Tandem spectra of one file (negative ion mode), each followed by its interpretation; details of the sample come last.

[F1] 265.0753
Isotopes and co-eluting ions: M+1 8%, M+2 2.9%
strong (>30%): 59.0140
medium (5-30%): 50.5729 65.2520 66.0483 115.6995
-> Tentative composition C10H17O6S-. A better scan would help confirm this. Confidence 0.89. Elutes at 627 s. Energy setting: 77.

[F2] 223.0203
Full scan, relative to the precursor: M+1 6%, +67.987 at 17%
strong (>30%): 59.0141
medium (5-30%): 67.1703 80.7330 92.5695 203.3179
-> Reads as salt cluster ion (C6H9O6Na2-). A better scan would help confirm this. Confidence 0.95. Elutes at 627 s. Energy setting: 77.

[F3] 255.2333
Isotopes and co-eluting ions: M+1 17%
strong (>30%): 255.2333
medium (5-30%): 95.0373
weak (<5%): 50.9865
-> The ion is C16H31O2-. A better scan would help confirm this. Elutes at 627 s. Energy setting: 77.

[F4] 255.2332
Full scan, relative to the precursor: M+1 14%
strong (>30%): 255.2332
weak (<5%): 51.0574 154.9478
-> The ion is C16H31O2-. A better scan would help confirm this. Elutes at 624 s. Energy setting: 77.

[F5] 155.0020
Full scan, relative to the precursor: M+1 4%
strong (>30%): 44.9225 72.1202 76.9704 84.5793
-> Tentative composition C3H7O5S-. A better scan would help confirm this. Elutes at 624 s. Energy setting: 77.

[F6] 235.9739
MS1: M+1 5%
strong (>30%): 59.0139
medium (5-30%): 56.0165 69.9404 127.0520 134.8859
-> Reads as inorganic or metal-containing ion. A better scan would help confirm this. Confidence 0.78. Elutes at 626 s. Energy setting: 77.

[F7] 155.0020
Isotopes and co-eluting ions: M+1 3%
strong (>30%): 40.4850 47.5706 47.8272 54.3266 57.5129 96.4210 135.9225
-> Tentative composition C3H7O5S-. A better scan would help confirm this. Some main peaks are unassigned, so the spectrum may be mixed. Elutes at 627 s. Energy setting: 77.

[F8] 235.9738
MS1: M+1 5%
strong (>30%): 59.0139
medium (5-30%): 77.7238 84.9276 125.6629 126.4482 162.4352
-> Reads as inorganic or metal-containing ion. A better scan would help confirm this. Confidence 0.78. Elutes at 622 s. Energy setting: 77.

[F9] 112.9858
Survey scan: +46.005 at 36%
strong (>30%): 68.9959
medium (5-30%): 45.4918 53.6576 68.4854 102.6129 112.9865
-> Neutral losses: CO2 to 68.9959. Likely Trifluoroacetic acid, O=C(O)C(F)(F)F (C2HF3O2, [M-H]-). Likely class: Carboxylic acids and derivatives. A better scan would help confirm this. Confidence 0.78. Elutes at 626 s. Energy setting: 77.
Candidates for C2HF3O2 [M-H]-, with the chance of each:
- 0.78 Trifluoroacetic acid, O=C(O)C(F)(F)F
- 0.22 none of these

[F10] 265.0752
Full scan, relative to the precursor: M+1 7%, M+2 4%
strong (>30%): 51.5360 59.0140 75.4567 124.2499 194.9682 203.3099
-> Tentative composition C10H17O6S-. A better scan would help confirm this. Some main peaks are unassigned, so the spectrum may be mixed. Elutes at 624 s. Energy setting: 77.

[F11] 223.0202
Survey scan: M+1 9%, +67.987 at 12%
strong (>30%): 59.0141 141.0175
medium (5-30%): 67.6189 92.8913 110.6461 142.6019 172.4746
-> Reads as salt cluster ion (C6H9O6Na2-). A better scan would help confirm this. Confidence 0.95. Elutes at 624 s. Energy setting: 77.

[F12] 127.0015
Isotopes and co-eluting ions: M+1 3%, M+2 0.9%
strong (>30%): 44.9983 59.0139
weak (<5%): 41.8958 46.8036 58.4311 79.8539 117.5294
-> Reads as salt cluster ion (C3H4O4Na-). Confidence 0.97. Elutes at 628 s. Energy setting: 77.

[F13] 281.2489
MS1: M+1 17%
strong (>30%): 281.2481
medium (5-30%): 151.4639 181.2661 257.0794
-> The ion is C18H33O2-. A better scan would help confirm this. Elutes at 625 s. Energy setting: 77.

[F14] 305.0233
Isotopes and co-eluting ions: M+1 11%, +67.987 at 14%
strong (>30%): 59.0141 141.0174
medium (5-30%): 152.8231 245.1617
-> Reads as salt cluster ion (C8H12O8Na3-). A better scan would help confirm this. Confidence 0.95. Elutes at 625 s. Energy setting: 77.

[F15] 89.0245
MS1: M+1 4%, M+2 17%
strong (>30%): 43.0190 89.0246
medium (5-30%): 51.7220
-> Neutral losses: CH2O2 to 43.0190. The ion is C3H5O3-. A better scan would help confirm this. Confidence 0.98. Elutes at 628 s. Energy setting: 77.

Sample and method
Species: Escherichia coli
Mass spectrometer: Thermo Orbitrap Exploris 240
Preparation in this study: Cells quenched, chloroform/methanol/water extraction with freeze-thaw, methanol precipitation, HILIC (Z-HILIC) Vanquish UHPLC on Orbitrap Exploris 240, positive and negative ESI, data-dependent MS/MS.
Run details: material: bacterial cell pellet; strain: clinical isolate; time: 0 h; treatment: untreated growth control
Project: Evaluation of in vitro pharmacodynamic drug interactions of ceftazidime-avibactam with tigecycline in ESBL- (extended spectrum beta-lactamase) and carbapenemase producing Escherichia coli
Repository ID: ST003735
